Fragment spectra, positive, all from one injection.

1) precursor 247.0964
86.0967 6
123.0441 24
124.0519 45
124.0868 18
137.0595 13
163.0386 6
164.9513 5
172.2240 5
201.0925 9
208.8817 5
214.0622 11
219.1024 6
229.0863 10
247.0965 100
Possibly a dimer of the ion at 124.0519. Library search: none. No confident formula. Mass differences fit H2O to 229.0863, CO to 219.1024. Small ions: 137.0595 C8H9O2+, 124.0868 C6H10N3+, 123.0441 C7H7O2+, 86.0967 C5H12N+. It comes off at 1.7 min.

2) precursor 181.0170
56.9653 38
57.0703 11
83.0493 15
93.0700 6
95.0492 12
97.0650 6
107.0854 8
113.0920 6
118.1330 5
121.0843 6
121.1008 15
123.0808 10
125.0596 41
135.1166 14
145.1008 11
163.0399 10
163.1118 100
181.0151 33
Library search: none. No confident formula. Small ions: 83.0493 C5H7O+. It comes off at 2.7 min.

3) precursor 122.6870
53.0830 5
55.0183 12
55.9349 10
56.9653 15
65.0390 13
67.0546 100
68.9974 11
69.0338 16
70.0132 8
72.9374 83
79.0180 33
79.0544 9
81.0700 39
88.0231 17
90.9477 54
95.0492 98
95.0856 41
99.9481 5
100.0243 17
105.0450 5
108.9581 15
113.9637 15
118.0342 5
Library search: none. No confident formula. It comes off at 2.8 min.

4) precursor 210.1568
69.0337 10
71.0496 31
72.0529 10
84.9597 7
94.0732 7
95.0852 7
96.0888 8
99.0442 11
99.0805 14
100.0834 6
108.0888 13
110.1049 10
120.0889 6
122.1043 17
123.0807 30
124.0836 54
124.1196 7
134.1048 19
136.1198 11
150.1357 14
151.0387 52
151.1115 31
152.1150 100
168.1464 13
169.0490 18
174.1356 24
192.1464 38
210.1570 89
Ion formula C13H21O2+; adduct and structure open. The selected precursor is its M+1 isotope peak. It comes off at 3.0 min.

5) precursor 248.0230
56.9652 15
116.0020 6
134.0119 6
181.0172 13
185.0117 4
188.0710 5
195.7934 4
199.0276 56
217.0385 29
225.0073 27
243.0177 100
Reads as metal adduct ion. It comes off at 3.1 min.

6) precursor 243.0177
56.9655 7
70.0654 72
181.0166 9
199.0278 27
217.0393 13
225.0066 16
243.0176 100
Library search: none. No confident formula. Mass differences fit H2O to 225.0066, CO2 to 199.0278. It comes off at 3.1 min.

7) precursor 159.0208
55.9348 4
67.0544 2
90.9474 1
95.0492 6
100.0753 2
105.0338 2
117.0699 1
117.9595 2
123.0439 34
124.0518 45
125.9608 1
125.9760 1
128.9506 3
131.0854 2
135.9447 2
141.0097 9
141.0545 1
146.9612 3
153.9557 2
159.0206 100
Ion C7H8ClO2+, likely [M+H]+ of C7H7ClO2; structure open. It comes off at 3.4 min.
Ranked candidates for C7H7ClO2 [M+H]+: 0.06 1-[4-(chloromethyl)furan-3-yl]ethanone, CC(=O)c1cocc1CCl | 0.04 3-(2-chloroethenyl)-2-hydroxycyclopent-2-en-1-one, O=C1CCC(C=CCl)=C1O | 0.03 6-chlorocyclohept-2-ene-1,4-dione, O=C1C=CC(=O)CC(Cl)C1 | 0.87 not listed
Peak assignments: m/z 95.0492 C6H7O+ (loss of CHClO) | m/z 105.0338 C7H5O+ (loss of H3ClO) | m/z 123.0439 C7H7O2+ (loss of HCl) | m/z 124.0518 C7H8O2+• | m/z 141.0097 C7H6ClO+ (loss of H2O) | m/z 159.0206 precursor

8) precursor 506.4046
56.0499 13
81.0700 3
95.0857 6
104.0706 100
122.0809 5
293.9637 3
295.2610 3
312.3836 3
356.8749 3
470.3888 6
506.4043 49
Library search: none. Formula candidates: C27H56NO7+, score 0.74. Small ions: 104.0706 C4H10NO2+, 95.0857 C7H11+. It comes off at 4.4 min.

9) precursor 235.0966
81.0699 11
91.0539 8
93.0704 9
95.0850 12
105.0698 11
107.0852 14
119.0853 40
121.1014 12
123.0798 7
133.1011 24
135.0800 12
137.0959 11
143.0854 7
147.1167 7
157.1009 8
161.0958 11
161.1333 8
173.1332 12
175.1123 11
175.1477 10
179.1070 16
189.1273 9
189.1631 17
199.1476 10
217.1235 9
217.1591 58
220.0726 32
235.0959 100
Ion C13H15O4+, likely [M+H]+ of C13H14O4; structure open. It comes off at 4.6 min.
Peak assignments: m/z 81.0699 C6H9+ (loss of C7H6O4) | m/z 91.0539 C7H7+ (loss of C6H8O4) | m/z 93.0704 C7H9+ (loss of C6H6O4) | m/z 95.0850 C7H11+ (loss of C6H4O4) | m/z 105.0698 C8H9+ (loss of C5H6O4) | m/z 107.0852 C8H11+ (loss of C5H4O4) | m/z 119.0853 C9H11+ (loss of C4H4O4) | m/z 121.1014 C9H13+ (loss of C4H2O4) | m/z 123.0798 C8H11O+ (loss of C5H4O3) | m/z 133.1011 C10H13+ (loss of C3H2O4) | m/z 135.0800 C9H11O+ (loss of C4H4O3) | m/z 137.0959 C9H13O+ (loss of C4H2O3) | m/z 143.0854 C11H11+ (loss of C2H4O4) | m/z 147.1167 C11H15+ (loss of C2O4) | m/z 157.1009 C12H13+ (loss of CH2O4) | m/z 161.0958 C11H13O+ (loss of C2H2O3) | m/z 179.1070 C11H15O2+ (loss of C2O2) | m/z 220.0726 C12H12O4+• | m/z 235.0959 precursor

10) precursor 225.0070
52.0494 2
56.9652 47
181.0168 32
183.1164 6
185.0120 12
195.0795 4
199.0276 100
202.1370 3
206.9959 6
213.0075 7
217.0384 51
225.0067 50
Probably not a sample metabolite as such: calcium adduct ion, CaC8H9O5+. It comes off at 4.7 min.

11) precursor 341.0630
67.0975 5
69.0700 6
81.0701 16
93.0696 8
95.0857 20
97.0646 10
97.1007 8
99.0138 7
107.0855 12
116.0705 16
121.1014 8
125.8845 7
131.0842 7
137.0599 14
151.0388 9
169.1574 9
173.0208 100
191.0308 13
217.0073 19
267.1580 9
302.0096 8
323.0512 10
Ion C16H14NaO7+, likely [M+Na]+ of C16H14O7; structure open. It comes off at 4.8 min.
Ranked candidates for C16H14O7 [M+Na]+: 0.34 Lecanoric Acid, Cc1cc(OC(=O)c2c(C)cc(O)cc2O)cc(O)c1C(=O)O | 0.66 not listed
Peak assignments: m/z 69.0700 C5H9+ | m/z 81.0701 C6H9+ | m/z 93.0696 C7H9+ | m/z 97.0646 C6H9O+ | m/z 107.0855 C8H11+ | m/z 137.0599 C8H9O2+ | m/z 151.0388 C8H7O3+ (loss of C8H7NaO4) | m/z 173.0208 C8H6NaO3+ (loss of C8H8O4) | m/z 191.0308 C8H8NaO4+ (loss of C8H6O3)

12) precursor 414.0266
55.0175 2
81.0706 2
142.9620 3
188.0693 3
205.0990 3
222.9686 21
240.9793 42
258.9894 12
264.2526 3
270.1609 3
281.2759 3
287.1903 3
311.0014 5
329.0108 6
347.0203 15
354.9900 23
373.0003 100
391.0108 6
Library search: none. No confident formula. It comes off at 4.8 min.

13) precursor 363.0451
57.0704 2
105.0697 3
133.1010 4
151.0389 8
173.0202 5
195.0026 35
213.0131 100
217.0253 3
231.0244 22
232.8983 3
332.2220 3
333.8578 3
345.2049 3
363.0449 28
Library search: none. Formula candidates: C18H16ClO4S+, score 0.16. It comes off at 4.8 min.

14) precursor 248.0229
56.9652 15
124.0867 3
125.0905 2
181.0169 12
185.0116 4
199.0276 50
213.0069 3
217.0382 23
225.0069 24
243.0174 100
Reads as metal adduct ion. It comes off at 4.8 min.

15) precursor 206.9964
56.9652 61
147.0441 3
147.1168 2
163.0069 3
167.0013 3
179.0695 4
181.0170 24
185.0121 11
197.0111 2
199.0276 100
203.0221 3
Probably not a sample metabolite as such: calcium adduct ion, CaC8H7O4+. It comes off at 4.9 min.

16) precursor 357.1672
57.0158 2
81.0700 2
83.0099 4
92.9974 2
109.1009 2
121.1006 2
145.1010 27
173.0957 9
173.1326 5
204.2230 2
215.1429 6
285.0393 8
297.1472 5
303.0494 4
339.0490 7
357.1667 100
Tentative composition C19H26NaO5+. It comes off at 5.6 min.
Peak assignments: m/z 81.0700 C6H9+ | m/z 83.0099 C2H4NaO2+ | m/z 109.1009 C8H13+ | m/z 121.1006 C9H13+ | m/z 145.1010 C11H13+ | m/z 173.0957 C12H13O+ (loss of C7H13NaO4) | m/z 173.1326 C13H17+ (loss of C6H9NaO5) | m/z 215.1429 C15H19O+ (loss of C4H7NaO4) | m/z 357.1667 precursor

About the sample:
Source given for the study: environmental samples
MS platform: Q Exactive
Study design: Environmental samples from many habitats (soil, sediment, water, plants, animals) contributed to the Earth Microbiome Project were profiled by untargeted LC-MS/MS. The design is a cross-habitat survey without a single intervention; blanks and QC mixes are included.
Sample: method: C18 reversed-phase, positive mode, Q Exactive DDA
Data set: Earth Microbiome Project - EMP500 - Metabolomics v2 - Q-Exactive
